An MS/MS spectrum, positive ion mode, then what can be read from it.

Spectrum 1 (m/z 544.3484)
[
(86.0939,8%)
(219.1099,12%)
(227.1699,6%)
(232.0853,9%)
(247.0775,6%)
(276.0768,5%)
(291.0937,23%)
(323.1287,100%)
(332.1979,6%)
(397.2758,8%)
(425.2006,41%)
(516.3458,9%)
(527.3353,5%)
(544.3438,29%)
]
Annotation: Tentative composition C29H46N5O5+. Another ion of the same compound would help confirm this. Some main peaks are unassigned, so the spectrum may be mixed. Retention time: 6.4 min.

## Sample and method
Source given for the study: unidentified soil organisms
MS platform: TripleTOF 5600
Method: positive mode, TripleTOF 5600
Material: soil
Data set: Nitrogen deposition soil samples
Accession: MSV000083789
